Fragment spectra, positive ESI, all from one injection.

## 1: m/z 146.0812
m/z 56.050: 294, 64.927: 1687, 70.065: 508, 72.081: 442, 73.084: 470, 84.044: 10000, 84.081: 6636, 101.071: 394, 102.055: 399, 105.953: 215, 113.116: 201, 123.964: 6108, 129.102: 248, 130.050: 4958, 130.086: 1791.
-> C6H12NO3+; most likely C6H11NO3 as [M+H]+. No structure assigned. The spectrum may be mixed. Eluted at 875 s. CE 40.
Assigned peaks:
m/z 130.050 C5H8NO3+ (loss of CH4)
m/z 84.081 C5H10N+ (loss of CH2O3)
m/z 84.044 C4H6NO+ (loss of C2H6O2)
m/z 72.081 C4H10N+ (loss of C2H2O3)
m/z 70.065 C4H8N+ (loss of C2H4O3)

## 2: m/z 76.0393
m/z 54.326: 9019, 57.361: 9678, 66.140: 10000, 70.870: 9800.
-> Best ion formula, uncertain: C2H6NO2+. A better scan would help confirm this. Much of the strong signal is not assigned to this ion. Eluted at 546 s. CE 40.

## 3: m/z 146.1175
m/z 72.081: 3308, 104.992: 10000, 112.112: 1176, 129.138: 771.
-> Best ion formula, uncertain: C7H16NO2+. Much of the strong signal is not assigned to this ion. The spectrum may be mixed. Eluted at 688 s. CE 40.

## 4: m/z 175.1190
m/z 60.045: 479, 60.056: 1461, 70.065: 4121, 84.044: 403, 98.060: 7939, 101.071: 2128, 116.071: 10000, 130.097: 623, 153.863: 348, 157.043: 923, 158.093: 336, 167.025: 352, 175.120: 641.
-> Tentatively Arginine, NC(N)=NCCCC(N)C(=O)O (C6H14N4O2, [M+H]+). The spectrum may be mixed. Eluted at 1125 s. CE 40.
Chance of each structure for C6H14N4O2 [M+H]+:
Arginine, NC(N)=NCCCC(N)C(=O)O: 57%
5-amino-5-(diaminomethylideneamino)pentanoic acid, NC(N)=NC(N)CCCC(=O)O: 4%
none of these: 39%
Assigned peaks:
m/z 175.120 precursor
m/z 130.097 C5H12N3O+ (loss of CH3NO)
m/z 116.071 C5H10NO2+ (loss of CH5N3)
m/z 101.071 C4H9N2O+ (loss of C2H6N2O)
m/z 98.060 C5H8NO+ (loss of CH7N3O)
m/z 84.044 C4H6NO+ (loss of C2H9N3O)
m/z 70.065 C4H8N+
m/z 60.045 C2H6NO+

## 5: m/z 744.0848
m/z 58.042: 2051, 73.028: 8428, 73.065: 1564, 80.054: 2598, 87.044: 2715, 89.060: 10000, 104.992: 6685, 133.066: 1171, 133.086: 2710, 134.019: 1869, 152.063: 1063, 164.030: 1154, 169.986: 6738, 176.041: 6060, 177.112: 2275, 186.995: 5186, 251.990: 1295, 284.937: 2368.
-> Small ions: 133.086 C6H13O3+, 89.060 C4H9O2+, 87.044 C4H7O2+, 73.065 C4H9O+, 73.028 C3H5O2+. Often a marker: 133.086 (polyethylene glycol unit), 89.060 (polyethylene glycol unit); isomers are possible. Eluted at 601 s. CE 40.

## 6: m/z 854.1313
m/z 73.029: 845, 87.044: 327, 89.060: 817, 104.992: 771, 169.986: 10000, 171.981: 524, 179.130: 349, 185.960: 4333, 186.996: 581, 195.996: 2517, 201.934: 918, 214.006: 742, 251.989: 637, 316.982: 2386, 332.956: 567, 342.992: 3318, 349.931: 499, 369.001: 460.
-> Small ions: 89.060 C4H9O2+, 73.029 C3H5O2+. The spectrum may be mixed. Eluted at 534 s. CE 40.

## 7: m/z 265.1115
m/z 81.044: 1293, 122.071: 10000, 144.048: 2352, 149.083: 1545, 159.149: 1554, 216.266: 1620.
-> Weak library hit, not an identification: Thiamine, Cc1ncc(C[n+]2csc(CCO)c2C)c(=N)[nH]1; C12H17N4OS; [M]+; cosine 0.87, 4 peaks. Candidate ion formulas, none certain: C12H17N4OS+, score 0.80. If C12H17N4OS+: fragments: 149.083 C7H9N4+, 144.048 C6H10NOS+, 122.071 C6H8N3+, 81.044 C4H5N2+. Eluted at 637 s. CE 40.

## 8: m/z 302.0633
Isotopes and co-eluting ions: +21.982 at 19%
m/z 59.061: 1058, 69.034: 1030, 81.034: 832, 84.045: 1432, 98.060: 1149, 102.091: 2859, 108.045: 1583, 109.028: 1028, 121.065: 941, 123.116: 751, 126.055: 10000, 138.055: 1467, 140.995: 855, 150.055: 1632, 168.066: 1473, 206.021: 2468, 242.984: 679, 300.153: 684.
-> Tentatively N-Acetyl-D-Glucosamine 6-Phosphate, CC(=O)NC1C(O)OC(COP(=O)(O)O)C(O)C1O (C8H16NO9P, [M+H]+). Class: Organooxygen compounds. Eluted at 760 s. CE 40.
Chance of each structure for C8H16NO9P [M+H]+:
N-Acetyl-D-Glucosamine 6-Phosphate, CC(=O)NC1C(O)OC(COP(=O)(O)O)C(O)C1O: 68%
CC(=O)NC(C=O)C(O)C(O)C(O)COP(=O)(O)O: 3%
none of these: 29%
Assigned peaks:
m/z 206.021 C6H9NO5P+ (loss of C2H8O4)
m/z 150.055 C8H8NO2+
m/z 140.995 C2H6O5P+
m/z 138.055 C7H8NO2+
m/z 126.055 C6H8NO2+
m/z 121.065 C8H9O+
m/z 109.028 C6H5O2+
m/z 108.045 C6H6NO+
m/z 102.091 C5H12NO+
m/z 98.060 C5H8NO+
m/z 84.045 C4H6NO+
m/z 81.034 C5H5O+
m/z 69.034 C4H5O+

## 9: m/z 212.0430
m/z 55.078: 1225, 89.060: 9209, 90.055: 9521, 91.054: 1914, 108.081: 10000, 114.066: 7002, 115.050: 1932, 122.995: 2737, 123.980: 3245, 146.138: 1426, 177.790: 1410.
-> [M+H]+ of C4H10N3O5P, probably Phosphocreatine, CN(CC(=O)O)C(=N)NP(=O)(O)O. Class: Carboxylic acids and derivatives. Eluted at 1134 s. CE 40.
Chance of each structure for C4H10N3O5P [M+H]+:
Phosphocreatine, CN(CC(=O)O)C(=N)NP(=O)(O)O: 87%
none of these: 13%
Assigned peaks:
m/z 123.980 CH3NO4P+ (loss of C3H8N2O)
m/z 115.050 C4H7N2O2+ (loss of H4NO3P)
m/z 114.066 C4H8N3O+ (loss of H3PO4)
m/z 90.055 C3H8NO2+

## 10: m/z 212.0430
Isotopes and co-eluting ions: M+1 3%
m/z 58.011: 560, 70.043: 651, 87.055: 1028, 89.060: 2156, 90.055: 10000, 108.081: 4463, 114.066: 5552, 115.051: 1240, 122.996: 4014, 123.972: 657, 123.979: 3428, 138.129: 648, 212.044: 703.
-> [M+H]+ of C4H10N3O5P, probably Phosphocreatine, CN(CC(=O)O)C(=N)NP(=O)(O)O. Class: Carboxylic acids and derivatives. Eluted at 964 s. CE 40.
Chance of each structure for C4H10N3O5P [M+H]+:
Phosphocreatine, CN(CC(=O)O)C(=N)NP(=O)(O)O: 90%
none of these: 10%
Assigned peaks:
m/z 212.044 precursor
m/z 123.979 CH3NO4P+ (loss of C3H8N2O)
m/z 115.051 C4H7N2O2+ (loss of H4NO3P)
m/z 114.066 C4H8N3O+ (loss of H3PO4)
m/z 90.055 C3H8NO2+
m/z 87.055 C3H7N2O+

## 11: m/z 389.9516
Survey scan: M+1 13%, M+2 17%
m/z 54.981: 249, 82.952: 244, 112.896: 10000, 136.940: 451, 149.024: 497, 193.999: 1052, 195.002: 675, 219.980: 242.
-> Likely inorganic or metal-containing ion. Eluted at 520 s. CE 40.

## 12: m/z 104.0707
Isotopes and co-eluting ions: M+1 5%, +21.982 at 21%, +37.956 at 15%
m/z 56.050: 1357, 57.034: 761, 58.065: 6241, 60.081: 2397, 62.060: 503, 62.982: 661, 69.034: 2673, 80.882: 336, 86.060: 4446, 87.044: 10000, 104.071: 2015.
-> [M+H]+ of C4H9NO2, probably gamma-Aminobutyric acid, NCCCC(=O)O. Eluted at 770 s. CE 40.
Chance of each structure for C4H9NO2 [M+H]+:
gamma-Aminobutyric acid, NCCCC(=O)O: 71%
none of these: 29%
Assigned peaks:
m/z 104.071 precursor
m/z 87.044 C4H7O2+ (loss of NH3)
m/z 86.060 C4H8NO+ (loss of H2O)
m/z 69.034 C4H5O+ (loss of H2O + NH3)
m/z 62.060 C2H8NO+ (loss of C2H2O)
m/z 60.081 C3H10N+ (loss of CO2)
m/z 58.065 C3H8N+ (loss of CH2O2)
m/z 57.034 C3H5O+ (loss of CH5NO)
m/z 56.050 C3H6N+ (loss of CH4O2)

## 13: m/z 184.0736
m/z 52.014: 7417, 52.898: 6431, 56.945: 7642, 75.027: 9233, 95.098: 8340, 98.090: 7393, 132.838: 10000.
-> Best ion formula, uncertain: C7H15KNO2+. This ion alone may not settle the call. Much of the strong signal is not assigned to this ion. Eluted at 640 s. CE 40.

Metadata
Species: Mus musculus
Mass spectrometer: Thermo Q Exactive Plus Orbitrap
Study design: Bone marrow-derived macrophages from wild-type and ApoE-knockout mice were profiled by HILIC LC-MS metabolomics to test how ApoE affects mitochondrial and central carbon metabolism. Wild-type cells were also stimulated with IL-4.
This injection: material: bone marrow-derived macrophages; time: 16 hours; dose: 20 ng/mL; genotype: wild type; treatment: IL-4
Study: Apolipoprotein E suppresses hyperlipidemia-driven hematopoiesis & inflammation by controlling mitochondrial metabolism
